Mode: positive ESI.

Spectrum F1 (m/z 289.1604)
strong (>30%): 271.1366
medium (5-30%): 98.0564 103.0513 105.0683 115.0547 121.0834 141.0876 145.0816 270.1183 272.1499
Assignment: Fragments with one fitting formula: 115.0547 C9H7+. Retention 535 s.

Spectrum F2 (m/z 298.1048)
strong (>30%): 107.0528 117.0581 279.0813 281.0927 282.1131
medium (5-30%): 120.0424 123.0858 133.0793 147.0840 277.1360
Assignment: The ion is C15H17NNaO4+. This ion alone may not settle the call. Much of the strong signal is not assigned to this ion. Retention 538 s.

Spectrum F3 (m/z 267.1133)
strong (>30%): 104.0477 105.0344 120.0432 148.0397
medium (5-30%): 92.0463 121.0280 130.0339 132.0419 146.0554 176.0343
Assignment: C16H15N2O2+; most likely C16H14N2O2 as [M+H]+. No structure assigned. Retention 522 s.

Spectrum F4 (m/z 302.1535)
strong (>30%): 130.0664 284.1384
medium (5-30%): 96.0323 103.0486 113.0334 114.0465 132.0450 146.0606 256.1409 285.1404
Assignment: Fragments with one fitting formula: 130.0664 C9H8N+. Tentative formulas, best first: C16H20N3O3+ (score 0.08, explains 62%). Retention 548 s.

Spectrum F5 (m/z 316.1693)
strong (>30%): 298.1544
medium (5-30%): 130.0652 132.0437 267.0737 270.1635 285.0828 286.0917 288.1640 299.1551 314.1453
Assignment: Mass differences fit CH2O2 to 270.1635. Fragments with one fitting formula: 130.0652 C9H8N+. Tentative formulas, best first: C17H22N3O3+ (score 0.20, explains 40%). Retention 569 s.

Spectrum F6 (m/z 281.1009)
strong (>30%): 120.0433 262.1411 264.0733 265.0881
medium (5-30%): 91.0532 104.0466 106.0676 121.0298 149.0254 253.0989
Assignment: Mass differences fit NH3 to 264.0733. Retention 589 s.

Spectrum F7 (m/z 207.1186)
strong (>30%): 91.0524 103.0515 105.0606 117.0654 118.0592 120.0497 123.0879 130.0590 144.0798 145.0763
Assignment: No annotation. Retention 585 s.

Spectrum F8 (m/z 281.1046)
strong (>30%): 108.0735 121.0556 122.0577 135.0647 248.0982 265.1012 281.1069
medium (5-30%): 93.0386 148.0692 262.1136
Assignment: Unknown. Retention 591 s.

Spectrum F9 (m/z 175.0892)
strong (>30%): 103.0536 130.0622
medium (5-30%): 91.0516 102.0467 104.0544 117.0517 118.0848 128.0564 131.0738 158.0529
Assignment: C10H11N2O+; most likely C10H10N2O as [M+H]+. No structure assigned. Much of the strong signal is not assigned to this ion. Retention 531 s.

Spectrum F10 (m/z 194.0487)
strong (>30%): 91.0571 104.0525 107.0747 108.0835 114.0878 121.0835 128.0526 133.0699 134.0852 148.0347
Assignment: No confident match or formula. Retention 521 s.

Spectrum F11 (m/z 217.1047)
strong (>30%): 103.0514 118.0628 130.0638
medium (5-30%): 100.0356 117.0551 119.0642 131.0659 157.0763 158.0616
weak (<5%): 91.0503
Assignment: No confident match or formula. Retention 528 s.

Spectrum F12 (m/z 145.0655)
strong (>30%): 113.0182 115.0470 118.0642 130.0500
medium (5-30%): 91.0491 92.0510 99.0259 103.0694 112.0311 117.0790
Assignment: Ion formula probably C10H9O+. Much of the strong signal is not assigned to this ion. Retention 581 s.

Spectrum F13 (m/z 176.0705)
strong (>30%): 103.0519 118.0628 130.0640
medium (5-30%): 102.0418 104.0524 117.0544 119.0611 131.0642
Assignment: Mass differences fit CH2O2 to 130.0640. Retention 524 s.

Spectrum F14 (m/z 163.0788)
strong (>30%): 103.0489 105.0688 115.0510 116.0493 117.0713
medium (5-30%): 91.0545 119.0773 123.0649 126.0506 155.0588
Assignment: Unknown. Retention 579 s.

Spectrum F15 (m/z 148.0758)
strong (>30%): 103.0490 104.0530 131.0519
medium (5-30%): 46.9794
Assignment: The ion is C9H10NO+. Much of the strong signal is not assigned to this ion. Retention 576 s.

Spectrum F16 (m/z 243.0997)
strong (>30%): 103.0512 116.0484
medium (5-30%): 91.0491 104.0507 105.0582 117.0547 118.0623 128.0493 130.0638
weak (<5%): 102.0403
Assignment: Fragments with one fitting formula: 104.0507 C7H6N+. Retention 588 s.

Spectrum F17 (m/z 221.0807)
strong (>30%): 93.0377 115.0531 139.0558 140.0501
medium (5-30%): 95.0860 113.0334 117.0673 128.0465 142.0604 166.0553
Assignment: Fragments with one fitting formula: 142.0604 C5H8N3O2+, 95.0860 C7H11+. Retention 585 s.

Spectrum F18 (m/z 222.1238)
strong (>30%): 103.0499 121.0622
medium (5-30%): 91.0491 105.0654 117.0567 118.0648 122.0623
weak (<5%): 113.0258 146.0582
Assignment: Fragments with one fitting formula: 103.0499 C3H7N2O2+. Retention 596 s.

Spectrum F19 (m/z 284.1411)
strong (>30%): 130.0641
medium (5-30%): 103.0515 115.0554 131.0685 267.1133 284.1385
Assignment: Fragments with one fitting formula: 115.0554 C9H7+. Tentative formulas, best first: C11H23N3NaO2S+ (score 0.20, explains 85%). Retention 557 s.

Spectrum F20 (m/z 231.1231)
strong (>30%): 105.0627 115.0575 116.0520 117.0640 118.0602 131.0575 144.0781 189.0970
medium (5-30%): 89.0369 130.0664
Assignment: Not annotated. Retention 552 s.

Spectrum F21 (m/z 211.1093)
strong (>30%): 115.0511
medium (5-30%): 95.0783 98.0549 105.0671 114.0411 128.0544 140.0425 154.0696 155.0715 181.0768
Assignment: Fragments with one fitting formula: 155.0715 C8H11O3+. Tentative formulas, best first: C10H15N2O3+ (score 0.15, explains 44%). Retention 538 s.

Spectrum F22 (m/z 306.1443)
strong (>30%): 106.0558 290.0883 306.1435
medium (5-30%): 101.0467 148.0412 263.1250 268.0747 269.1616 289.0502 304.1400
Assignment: No confident match or formula. Retention 534 s.

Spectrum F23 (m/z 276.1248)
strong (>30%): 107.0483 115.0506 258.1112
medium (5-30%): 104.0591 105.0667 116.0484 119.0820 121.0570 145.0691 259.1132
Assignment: The ion is C15H18NO4+. Retention 537 s.

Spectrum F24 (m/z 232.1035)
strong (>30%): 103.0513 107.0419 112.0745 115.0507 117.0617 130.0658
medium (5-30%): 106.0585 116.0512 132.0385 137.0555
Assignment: No annotation. Retention 544 s.

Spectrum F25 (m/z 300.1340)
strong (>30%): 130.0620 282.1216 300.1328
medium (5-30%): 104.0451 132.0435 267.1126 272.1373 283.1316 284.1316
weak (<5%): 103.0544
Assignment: Mass differences fit H2O to 282.1216. Fragments with one fitting formula: 103.0544 C8H7+. Tentative formulas, best first: C14H19N3NaO3+ (score 0.10, explains 83%). Retention 517 s.

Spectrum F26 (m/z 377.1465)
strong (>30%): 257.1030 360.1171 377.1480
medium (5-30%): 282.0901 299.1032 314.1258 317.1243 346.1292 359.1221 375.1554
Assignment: Mass differences fit C2H4O2 to 317.1243. Retention 545 s.

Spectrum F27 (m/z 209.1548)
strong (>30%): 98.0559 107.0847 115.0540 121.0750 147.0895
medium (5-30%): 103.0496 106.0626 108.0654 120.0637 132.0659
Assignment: Ion formula probably C13H21O2+. Much of the strong signal is not assigned to this ion. Retention 572 s.

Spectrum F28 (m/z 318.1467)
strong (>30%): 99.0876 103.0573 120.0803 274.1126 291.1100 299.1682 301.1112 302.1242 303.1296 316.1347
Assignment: Unassigned. Retention 544 s.

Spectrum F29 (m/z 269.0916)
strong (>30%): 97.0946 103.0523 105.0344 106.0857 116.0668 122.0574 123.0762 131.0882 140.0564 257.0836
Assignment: Fragments with one fitting formula: 106.0857 C4H12NO2+. Retention 507 s.

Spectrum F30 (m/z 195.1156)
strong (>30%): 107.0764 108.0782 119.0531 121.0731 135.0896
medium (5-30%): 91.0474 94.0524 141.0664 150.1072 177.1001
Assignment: No annotation. Retention 542 s.

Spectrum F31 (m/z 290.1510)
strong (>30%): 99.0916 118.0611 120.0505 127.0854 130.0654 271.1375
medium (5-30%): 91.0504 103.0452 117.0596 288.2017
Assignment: Ion formula probably C15H20N3O3+. Retention 596 s.

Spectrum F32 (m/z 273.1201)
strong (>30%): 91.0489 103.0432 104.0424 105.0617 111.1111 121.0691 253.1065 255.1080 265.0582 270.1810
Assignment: Mass differences fit H2O to 255.1080. Retention 592 s.

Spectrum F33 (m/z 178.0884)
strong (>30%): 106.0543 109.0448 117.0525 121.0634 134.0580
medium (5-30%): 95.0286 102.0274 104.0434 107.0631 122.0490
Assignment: Ion formula probably C10H12NO2+. The call may need more than this one scan. Much of the strong signal is not assigned to this ion. Retention 554 s.

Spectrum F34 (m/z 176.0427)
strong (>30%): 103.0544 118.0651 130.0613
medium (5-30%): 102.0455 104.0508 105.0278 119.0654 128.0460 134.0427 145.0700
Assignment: Fragments with one fitting formula: 104.0508 C7H6N+. Retention 522 s.

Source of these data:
Source: Streptomyces
Mass spectrometer: GCT
Study design: Streptomyces isolates were obtained from marine sponges around an island and profiled by mass spectrometry. The runs are four different isolates without replicates or a designed comparison.
Material: bacterial culture isolated from marine sponge
Setting: marine sponge-associated
Study: Streptomyces from around Sabang island
Tags: Marine Bacteria, Streptomyces
